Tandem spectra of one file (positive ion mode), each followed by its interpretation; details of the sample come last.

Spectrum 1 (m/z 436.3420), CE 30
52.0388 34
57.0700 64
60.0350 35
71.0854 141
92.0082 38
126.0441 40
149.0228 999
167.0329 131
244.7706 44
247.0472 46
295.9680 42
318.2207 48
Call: Ion C26H46NO4+, likely [M+NH4]+ of C26H42O4; structure open. Elutes at 6.8 min.
Assigned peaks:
- 57.0700 C4H9+
- 71.0854 C5H11+
- 149.0228 C8H5O3+
- 167.0329 C8H7O4+
Ranked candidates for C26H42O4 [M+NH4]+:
- Dinonyl phthalate, CCCCCCCCCOC(=O)c1ccccc1C(=O)OCCCCCCCCC (11%)
- Octyl decyl phthalate, CCCCCCCCCCOC(=O)c1ccccc1C(=O)OCCCCCCCC (5%)
- 1-O-heptyl 2-O-undecyl benzene-1,2-dicarboxylate, CCCCCCCCCCCOC(=O)c1ccccc1C(=O)OCCCCCCC (4%)
- bis(2-ethylheptyl) benzene-1,2-dicarboxylate, CCCCCC(CC)COC(=O)c1ccccc1C(=O)OCC(CC)CCCCC (3%)
- not listed (77%)

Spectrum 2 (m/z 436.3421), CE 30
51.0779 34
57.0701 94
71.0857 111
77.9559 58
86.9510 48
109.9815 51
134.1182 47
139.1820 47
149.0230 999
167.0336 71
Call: Ion C26H46NO4+, likely [M+NH4]+ of C26H42O4; structure open. Likely class: Benzene and substituted derivatives. Elutes at 6.9 min.
Assigned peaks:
- 57.0701 C4H9+
- 71.0857 C5H11+
- 149.0230 C8H5O3+
- 167.0336 C8H7O4+
Ranked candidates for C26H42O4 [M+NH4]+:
- Dinonyl phthalate, CCCCCCCCCOC(=O)c1ccccc1C(=O)OCCCCCCCCC (11%)
- Octyl decyl phthalate, CCCCCCCCCCOC(=O)c1ccccc1C(=O)OCCCCCCCC (5%)
- 1-O-heptyl 2-O-undecyl benzene-1,2-dicarboxylate, CCCCCCCCCCCOC(=O)c1ccccc1C(=O)OCCCCCCC (4%)
- bis(2-ethylheptyl) benzene-1,2-dicarboxylate, CCCCCC(CC)COC(=O)c1ccccc1C(=O)OCC(CC)CCCCC (3%)
- not listed (77%)

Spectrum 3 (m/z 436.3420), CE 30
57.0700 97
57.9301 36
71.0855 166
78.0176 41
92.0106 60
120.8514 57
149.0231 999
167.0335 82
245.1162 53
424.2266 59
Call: Ion C26H46NO4+, likely [M+NH4]+ of C26H42O4; structure open. Likely class: Benzene and substituted derivatives. Elutes at 7.0 min.
Assigned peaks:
- 57.0700 C4H9+
- 71.0855 C5H11+
- 149.0231 C8H5O3+
- 167.0335 C8H7O4+
Ranked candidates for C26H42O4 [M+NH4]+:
- Dinonyl phthalate, CCCCCCCCCOC(=O)c1ccccc1C(=O)OCCCCCCCCC (11%)
- Octyl decyl phthalate, CCCCCCCCCCOC(=O)c1ccccc1C(=O)OCCCCCCCC (5%)
- 1-O-heptyl 2-O-undecyl benzene-1,2-dicarboxylate, CCCCCCCCCCCOC(=O)c1ccccc1C(=O)OCCCCCCC (4%)
- bis(2-ethylheptyl) benzene-1,2-dicarboxylate, CCCCCC(CC)COC(=O)c1ccccc1C(=O)OCC(CC)CCCCC (3%)
- not listed (77%)

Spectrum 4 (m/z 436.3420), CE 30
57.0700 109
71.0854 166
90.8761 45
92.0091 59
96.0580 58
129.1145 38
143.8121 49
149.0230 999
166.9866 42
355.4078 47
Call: Ion C26H46NO4+, likely [M+NH4]+ of C26H42O4; structure open. Elutes at 7.1 min.
Assigned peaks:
- 57.0700 C4H9+
- 71.0854 C5H11+
- 149.0230 C8H5O3+
Ranked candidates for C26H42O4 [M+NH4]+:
- Dinonyl phthalate, CCCCCCCCCOC(=O)c1ccccc1C(=O)OCCCCCCCCC (11%)
- Octyl decyl phthalate, CCCCCCCCCCOC(=O)c1ccccc1C(=O)OCCCCCCCC (5%)
- 1-O-heptyl 2-O-undecyl benzene-1,2-dicarboxylate, CCCCCCCCCCCOC(=O)c1ccccc1C(=O)OCCCCCCC (4%)
- bis(2-ethylheptyl) benzene-1,2-dicarboxylate, CCCCCC(CC)COC(=O)c1ccccc1C(=O)OCC(CC)CCCCC (3%)
- not listed (77%)

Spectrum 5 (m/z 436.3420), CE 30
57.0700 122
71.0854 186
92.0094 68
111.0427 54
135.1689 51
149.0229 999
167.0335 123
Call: Ion C26H46NO4+, likely [M+NH4]+ of C26H42O4; structure open. Elutes at 7.2 min.
Assigned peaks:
- 57.0700 C4H9+
- 71.0854 C5H11+
- 149.0229 C8H5O3+
- 167.0335 C8H7O4+
Ranked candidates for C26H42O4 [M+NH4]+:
- Dinonyl phthalate, CCCCCCCCCOC(=O)c1ccccc1C(=O)OCCCCCCCCC (11%)
- Octyl decyl phthalate, CCCCCCCCCCOC(=O)c1ccccc1C(=O)OCCCCCCCC (5%)
- 1-O-heptyl 2-O-undecyl benzene-1,2-dicarboxylate, CCCCCCCCCCCOC(=O)c1ccccc1C(=O)OCCCCCCC (4%)
- bis(2-ethylheptyl) benzene-1,2-dicarboxylate, CCCCCC(CC)COC(=O)c1ccccc1C(=O)OCC(CC)CCCCC (3%)
- not listed (77%)

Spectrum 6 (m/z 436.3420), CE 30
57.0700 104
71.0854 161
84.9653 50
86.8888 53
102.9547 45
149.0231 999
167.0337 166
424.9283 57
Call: Ion C26H46NO4+, likely [M+NH4]+ of C26H42O4; structure open. Likely class: Benzene and substituted derivatives. Elutes at 7.3 min.
Assigned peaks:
- 57.0700 C4H9+
- 71.0854 C5H11+
- 149.0231 C8H5O3+
- 167.0337 C8H7O4+
Ranked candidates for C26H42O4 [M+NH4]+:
- Dinonyl phthalate, CCCCCCCCCOC(=O)c1ccccc1C(=O)OCCCCCCCCC (11%)
- Octyl decyl phthalate, CCCCCCCCCCOC(=O)c1ccccc1C(=O)OCCCCCCCC (5%)
- 1-O-heptyl 2-O-undecyl benzene-1,2-dicarboxylate, CCCCCCCCCCCOC(=O)c1ccccc1C(=O)OCCCCCCC (4%)
- bis(2-ethylheptyl) benzene-1,2-dicarboxylate, CCCCCC(CC)COC(=O)c1ccccc1C(=O)OCC(CC)CCCCC (3%)
- not listed (77%)

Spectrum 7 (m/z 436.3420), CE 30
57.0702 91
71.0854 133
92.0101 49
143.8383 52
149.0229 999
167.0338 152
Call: Ion C26H46NO4+, likely [M+NH4]+ of C26H42O4; structure open. Likely class: Benzene and substituted derivatives. Elutes at 7.4 min.
Assigned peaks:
- 57.0702 C4H9+
- 71.0854 C5H11+
- 149.0229 C8H5O3+
- 167.0338 C8H7O4+
Ranked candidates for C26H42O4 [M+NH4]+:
- Dinonyl phthalate, CCCCCCCCCOC(=O)c1ccccc1C(=O)OCCCCCCCCC (11%)
- Octyl decyl phthalate, CCCCCCCCCCOC(=O)c1ccccc1C(=O)OCCCCCCCC (5%)
- 1-O-heptyl 2-O-undecyl benzene-1,2-dicarboxylate, CCCCCCCCCCCOC(=O)c1ccccc1C(=O)OCCCCCCC (4%)
- bis(2-ethylheptyl) benzene-1,2-dicarboxylate, CCCCCC(CC)COC(=O)c1ccccc1C(=O)OCC(CC)CCCCC (3%)
- not listed (77%)

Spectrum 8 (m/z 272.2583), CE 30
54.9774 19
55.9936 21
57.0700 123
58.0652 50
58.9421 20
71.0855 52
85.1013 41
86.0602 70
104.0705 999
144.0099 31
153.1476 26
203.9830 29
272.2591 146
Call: [M+H]+ of C16H33NO2; probably 2-(Dodecyldimethylammonio)acetate, CCCCCCCCCCCC[N+](C)(C)CC(=O)[O-] or a near isomer. Elutes at 7.4 min.
Assigned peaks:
- 57.0700 C4H9+
- 58.0652 C3H8N+
- 71.0855 C5H11+
- 85.1013 C6H13+
- 86.0602 C4H8NO+
- 104.0705 C4H10NO2+
- 272.2591 precursor
Ranked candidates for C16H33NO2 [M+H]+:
- 2-(Dodecyldimethylammonio)acetate, CCCCCCCCCCCC[N+](C)(C)CC(=O)[O-] (80%)
- not listed (20%)

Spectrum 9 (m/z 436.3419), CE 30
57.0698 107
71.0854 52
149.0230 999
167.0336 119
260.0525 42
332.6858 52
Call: Ion C26H46NO4+, likely [M+NH4]+ of C26H42O4; structure open. Elutes at 7.5 min.
Assigned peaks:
- 57.0698 C4H9+
- 71.0854 C5H11+
- 149.0230 C8H5O3+
- 167.0336 C8H7O4+
Ranked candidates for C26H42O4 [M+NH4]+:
- Dinonyl phthalate, CCCCCCCCCOC(=O)c1ccccc1C(=O)OCCCCCCCCC (11%)
- Octyl decyl phthalate, CCCCCCCCCCOC(=O)c1ccccc1C(=O)OCCCCCCCC (5%)
- 1-O-heptyl 2-O-undecyl benzene-1,2-dicarboxylate, CCCCCCCCCCCOC(=O)c1ccccc1C(=O)OCCCCCCC (4%)
- bis(2-ethylheptyl) benzene-1,2-dicarboxylate, CCCCCC(CC)COC(=O)c1ccccc1C(=O)OCC(CC)CCCCC (3%)
- not listed (77%)

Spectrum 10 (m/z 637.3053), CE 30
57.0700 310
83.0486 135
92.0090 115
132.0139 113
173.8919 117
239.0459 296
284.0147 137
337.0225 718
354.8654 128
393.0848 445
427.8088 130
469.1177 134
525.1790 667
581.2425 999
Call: [M+H]+ of C33H50O8P2; best candidate, uncertain: CC(C)(C)c1ccc(OP2(=O)OCC3(CO2)COP(=O)(Oc2ccc(C(C)(C)C)cc2C(C)(C)C)OC3)c(C(C)(C)C)c1. Elutes at 7.6 min.
Assigned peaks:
- 57.0700 C4H9+
- 83.0486 C5H7O+
- 239.0459 C11H12O4P+
- 337.0225 C11H15O8P2+
- 393.0848 C15H23O8P2+
- 469.1177 C21H27O8P2+
- 525.1790 C25H35O8P2+
- 581.2425 C29H43O8P2+ (C4H8 lost)
Ranked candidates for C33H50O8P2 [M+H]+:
- CC(C)(C)c1ccc(OP2(=O)OCC3(CO2)COP(=O)(Oc2ccc(C(C)(C)C)cc2C(C)(C)C)OC3)c(C(C)(C)C)c1 (64%)
- not listed (36%)

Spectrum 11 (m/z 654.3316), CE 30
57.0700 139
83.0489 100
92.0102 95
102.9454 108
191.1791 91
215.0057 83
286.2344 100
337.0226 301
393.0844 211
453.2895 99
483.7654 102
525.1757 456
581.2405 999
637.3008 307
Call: [M+NH4]+ of C33H50O8P2; best candidate, uncertain: CC(C)(C)c1ccc(OP2(=O)OCC3(CO2)COP(=O)(Oc2ccc(C(C)(C)C)cc2C(C)(C)C)OC3)c(C(C)(C)C)c1. Elutes at 7.6 min.
Assigned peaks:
- 57.0700 C4H9+
- 83.0489 C5H7O+
- 191.1791 C14H23+
- 337.0226 C11H15O8P2+
- 393.0844 C15H23O8P2+
- 581.2405 C29H43O8P2+ (C4H11N lost)
Ranked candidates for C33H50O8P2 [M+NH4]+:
- CC(C)(C)c1ccc(OP2(=O)OCC3(CO2)COP(=O)(Oc2ccc(C(C)(C)C)cc2C(C)(C)C)OC3)c(C(C)(C)C)c1 (62%)
- not listed (38%)

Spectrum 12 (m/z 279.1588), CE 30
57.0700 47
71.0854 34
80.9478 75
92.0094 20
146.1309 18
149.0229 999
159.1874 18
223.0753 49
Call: Ion C16H23O4+, likely [M+H]+ of C16H22O4; structure open. Elutes at 7.6 min.
Assigned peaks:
- 57.0700 C4H9+
- 149.0229 C8H5O3+
Ranked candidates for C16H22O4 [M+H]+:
- Dibutyl phthalate, CCCCOC(=O)c1ccccc1C(=O)OCCCC (30%)
- Diisobutyl phthalate, CC(C)COC(=O)c1ccccc1C(=O)OCC(C)C (17%)
- not listed (53%)

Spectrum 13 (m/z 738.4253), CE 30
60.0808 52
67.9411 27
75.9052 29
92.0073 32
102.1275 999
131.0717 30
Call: Fragments with one fitting formula: 102.1275 C6H16N+, 60.0808 C3H10N+. Formula candidates: C35H64NO15+, score 0.39. Elutes at 7.6 min.

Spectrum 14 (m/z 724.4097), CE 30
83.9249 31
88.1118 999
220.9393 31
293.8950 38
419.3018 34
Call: Fragments with one fitting formula: 88.1118 C5H14N+. Formula candidates: C38H64NO8P2+, score 0.51. Top candidate: [M+H]+ of C38H63NO8P2. Elutes at 7.6 min.

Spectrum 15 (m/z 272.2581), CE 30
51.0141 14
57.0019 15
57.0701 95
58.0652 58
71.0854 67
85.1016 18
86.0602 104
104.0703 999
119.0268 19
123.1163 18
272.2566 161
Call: [M+H]+ of C16H33NO2; probably 2-(Dodecyldimethylammonio)acetate, CCCCCCCCCCCC[N+](C)(C)CC(=O)[O-] or a near isomer. Elutes at 7.6 min.
Assigned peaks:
- 57.0701 C4H9+
- 58.0652 C3H8N+
- 71.0854 C5H11+
- 86.0602 C4H8NO+
- 104.0703 C4H10NO2+
- 272.2566 precursor
Ranked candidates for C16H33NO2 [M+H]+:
- 2-(Dodecyldimethylammonio)acetate, CCCCCCCCCCCC[N+](C)(C)CC(=O)[O-] (81%)
- not listed (19%)

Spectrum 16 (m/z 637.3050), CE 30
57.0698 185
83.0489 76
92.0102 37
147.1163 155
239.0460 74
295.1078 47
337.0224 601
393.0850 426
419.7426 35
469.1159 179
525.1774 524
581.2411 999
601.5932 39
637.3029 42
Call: [M+H]+ of C33H50O8P2; best candidate, uncertain: CC(C)(C)c1ccc(OP2(=O)OCC3(CO2)COP(=O)(Oc2ccc(C(C)(C)C)cc2C(C)(C)C)OC3)c(C(C)(C)C)c1. Elutes at 7.7 min.
Assigned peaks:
- 57.0698 C4H9+
- 83.0489 C5H7O+
- 147.1163 C11H15+
- 239.0460 C11H12O4P+
- 295.1078 C15H20O4P+
- 337.0224 C11H15O8P2+
- 393.0850 C15H23O8P2+
- 469.1159 C21H27O8P2+
- 525.1774 C25H35O8P2+
- 581.2411 C29H43O8P2+ (C4H8 lost)
- 637.3029 precursor
Ranked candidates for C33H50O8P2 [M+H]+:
- CC(C)(C)c1ccc(OP2(=O)OCC3(CO2)COP(=O)(Oc2ccc(C(C)(C)C)cc2C(C)(C)C)OC3)c(C(C)(C)C)c1 (65%)
- not listed (35%)

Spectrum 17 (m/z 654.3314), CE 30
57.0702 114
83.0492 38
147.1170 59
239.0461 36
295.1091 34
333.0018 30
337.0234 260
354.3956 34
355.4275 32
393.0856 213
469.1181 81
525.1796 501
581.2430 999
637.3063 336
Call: [M+NH4]+ of C33H50O8P2; best candidate, uncertain: CC(C)(C)c1ccc(OP2(=O)OCC3(CO2)COP(=O)(Oc2ccc(C(C)(C)C)cc2C(C)(C)C)OC3)c(C(C)(C)C)c1. Elutes at 7.7 min.
Assigned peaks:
- 57.0702 C4H9+
- 147.1170 C11H15+
- 337.0234 C11H15O8P2+
- 393.0856 C15H23O8P2+
- 469.1181 C21H27O8P2+
- 525.1796 C25H35O8P2+
- 581.2430 C29H43O8P2+ (C4H11N lost)
Ranked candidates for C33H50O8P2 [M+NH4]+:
- CC(C)(C)c1ccc(OP2(=O)OCC3(CO2)COP(=O)(Oc2ccc(C(C)(C)C)cc2C(C)(C)C)OC3)c(C(C)(C)C)c1 (66%)
- not listed (34%)

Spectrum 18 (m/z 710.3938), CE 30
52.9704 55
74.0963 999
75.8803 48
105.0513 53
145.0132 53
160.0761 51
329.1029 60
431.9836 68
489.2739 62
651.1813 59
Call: Fragments with one fitting formula: 145.0132 C5H5O5+, 74.0963 C4H12N+. Elutes at 7.7 min.

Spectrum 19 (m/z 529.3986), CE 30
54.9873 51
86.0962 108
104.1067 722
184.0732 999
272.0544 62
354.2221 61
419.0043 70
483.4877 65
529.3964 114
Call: Fragments with one fitting formula: 104.1067 C5H14NO+, 86.0962 C5H12N+. Commonly read as 104.1067 (choline), though other structures fit. Formula candidates: C32H53N2O4+, score 0.26. Elutes at 7.7 min.

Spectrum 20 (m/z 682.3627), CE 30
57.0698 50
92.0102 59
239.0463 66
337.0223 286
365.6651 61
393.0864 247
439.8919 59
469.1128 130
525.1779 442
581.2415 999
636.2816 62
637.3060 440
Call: Formula candidates: C35H58NO8P2+, score 0.56. Top candidate: [M+H]+ of C35H57NO8P2. Assuming C35H58NO8P2+: fragment formulas: 637.3060 C33H51O8P2+, 581.2415 C29H43O8P2+, 525.1779 C25H35O8P2+, 393.0864 C15H23O8P2+, 337.0223 C11H15O8P2+, 239.0463 C11H12O4P+, 57.0698 C4H9+. Elutes at 7.7 min.

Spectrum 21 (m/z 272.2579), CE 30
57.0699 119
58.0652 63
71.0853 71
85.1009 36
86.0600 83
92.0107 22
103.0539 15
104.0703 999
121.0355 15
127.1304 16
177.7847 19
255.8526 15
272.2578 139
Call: [M+H]+ of C16H33NO2; probably 2-(Dodecyldimethylammonio)acetate, CCCCCCCCCCCC[N+](C)(C)CC(=O)[O-] or a near isomer. Elutes at 7.7 min.
Assigned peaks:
- 57.0699 C4H9+
- 58.0652 C3H8N+
- 71.0853 C5H11+
- 86.0600 C4H8NO+
- 104.0703 C4H10NO2+
- 272.2578 precursor
Ranked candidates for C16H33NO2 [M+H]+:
- 2-(Dodecyldimethylammonio)acetate, CCCCCCCCCCCC[N+](C)(C)CC(=O)[O-] (81%)
- not listed (19%)

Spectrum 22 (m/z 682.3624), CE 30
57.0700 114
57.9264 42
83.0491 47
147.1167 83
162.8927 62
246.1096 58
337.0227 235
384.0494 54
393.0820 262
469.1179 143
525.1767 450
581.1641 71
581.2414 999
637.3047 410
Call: Neutral losses: C2H7N to 637.3047. Fragments with one fitting formula: 147.1167 C11H15+, 57.0700 C4H9+. Formula candidates: C35H56NO10S+, score 0.10. Elutes at 7.8 min.

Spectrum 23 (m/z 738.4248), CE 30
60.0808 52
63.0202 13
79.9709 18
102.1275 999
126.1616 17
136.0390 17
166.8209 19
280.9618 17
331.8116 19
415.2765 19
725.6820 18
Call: Fragments with one fitting formula: 102.1275 C6H16N+, 60.0808 C3H10N+. Elutes at 7.8 min.

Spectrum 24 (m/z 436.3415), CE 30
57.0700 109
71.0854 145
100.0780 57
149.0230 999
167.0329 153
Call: Ion C26H46NO4+, likely [M+NH4]+ of C26H42O4; structure open. Elutes at 7.8 min.
Assigned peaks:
- 57.0700 C4H9+
- 71.0854 C5H11+
- 149.0230 C8H5O3+
- 167.0329 C8H7O4+
Ranked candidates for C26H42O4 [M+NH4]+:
- Dinonyl phthalate, CCCCCCCCCOC(=O)c1ccccc1C(=O)OCCCCCCCCC (11%)
- Octyl decyl phthalate, CCCCCCCCCCOC(=O)c1ccccc1C(=O)OCCCCCCCC (5%)
- 1-O-heptyl 2-O-undecyl benzene-1,2-dicarboxylate, CCCCCCCCCCCOC(=O)c1ccccc1C(=O)OCCCCCCC (4%)
- bis(2-ethylheptyl) benzene-1,2-dicarboxylate, CCCCCC(CC)COC(=O)c1ccccc1C(=O)OCC(CC)CCCCC (3%)
- not listed (77%)

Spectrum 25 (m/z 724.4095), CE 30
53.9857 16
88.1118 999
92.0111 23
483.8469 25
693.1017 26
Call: Fragments with one fitting formula: 88.1118 C5H14N+. Formula candidates: C34H62NO15+, score 0.11. Elutes at 7.8 min.

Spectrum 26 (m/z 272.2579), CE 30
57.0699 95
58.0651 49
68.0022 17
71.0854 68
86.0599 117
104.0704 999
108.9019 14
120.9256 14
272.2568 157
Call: [M+H]+ of C16H33NO2; probably 2-(Dodecyldimethylammonio)acetate, CCCCCCCCCCCC[N+](C)(C)CC(=O)[O-] or a near isomer. Elutes at 7.9 min.
Assigned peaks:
- 57.0699 C4H9+
- 58.0651 C3H8N+
- 71.0854 C5H11+
- 86.0599 C4H8NO+
- 104.0704 C4H10NO2+
- 272.2568 precursor
Ranked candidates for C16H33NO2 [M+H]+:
- 2-(Dodecyldimethylammonio)acetate, CCCCCCCCCCCC[N+](C)(C)CC(=O)[O-] (80%)
- not listed (20%)

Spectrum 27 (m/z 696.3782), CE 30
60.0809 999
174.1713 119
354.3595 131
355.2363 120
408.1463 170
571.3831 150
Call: Fragments with one fitting formula: 174.1713 C7H20N5+, 60.0809 C3H10N+. Elutes at 7.9 min.

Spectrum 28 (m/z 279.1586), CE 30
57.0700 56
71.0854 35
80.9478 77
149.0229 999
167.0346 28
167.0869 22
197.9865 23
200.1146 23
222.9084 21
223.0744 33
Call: [M+H]+ of C16H22O4; best candidate, uncertain: MEHP, CCCCC(CC)COC(=O)c1ccccc1C(=O)O. Elutes at 7.9 min.
Assigned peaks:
- 57.0700 C4H9+
- 149.0229 C8H5O3+
Ranked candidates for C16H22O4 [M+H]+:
- MEHP, CCCCC(CC)COC(=O)c1ccccc1C(=O)O (65%)
- Octyl hydrogen phthalate, CCCCCCCCOC(=O)c1ccccc1C(=O)O (4%)
- not listed (31%)

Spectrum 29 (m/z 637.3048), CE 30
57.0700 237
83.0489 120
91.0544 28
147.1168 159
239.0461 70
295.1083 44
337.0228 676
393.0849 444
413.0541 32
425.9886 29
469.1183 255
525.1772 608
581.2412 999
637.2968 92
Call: [M+H]+ of C33H50O8P2; best candidate, uncertain: CC(C)(C)c1ccc(OP2(=O)OCC3(CO2)COP(=O)(Oc2ccc(C(C)(C)C)cc2C(C)(C)C)OC3)c(C(C)(C)C)c1. Elutes at 7.9 min.
Assigned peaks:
- 57.0700 C4H9+
- 83.0489 C5H7O+
- 147.1168 C11H15+
- 239.0461 C11H12O4P+
- 295.1083 C15H20O4P+
- 337.0228 C11H15O8P2+
- 393.0849 C15H23O8P2+
- 525.1772 C25H35O8P2+
- 581.2412 C29H43O8P2+ (C4H8 lost)
- 637.2968 precursor
Ranked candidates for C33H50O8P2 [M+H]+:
- CC(C)(C)c1ccc(OP2(=O)OCC3(CO2)COP(=O)(Oc2ccc(C(C)(C)C)cc2C(C)(C)C)OC3)c(C(C)(C)C)c1 (65%)
- not listed (35%)

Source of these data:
Organism: Mus musculus
Mass spectrometer: Thermo Q Exactive Orbitrap
Preparation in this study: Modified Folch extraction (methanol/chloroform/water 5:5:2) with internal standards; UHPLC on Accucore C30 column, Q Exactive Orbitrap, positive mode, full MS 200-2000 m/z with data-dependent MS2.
Dose: 100 uM
Material: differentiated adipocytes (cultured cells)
Genotype: Bckdha knockout
Strain: 3T3-L1
Treatment: iso-FA 16:0[D7] tracer
Time: 96 h
Cobalamin: 500 nM
Title: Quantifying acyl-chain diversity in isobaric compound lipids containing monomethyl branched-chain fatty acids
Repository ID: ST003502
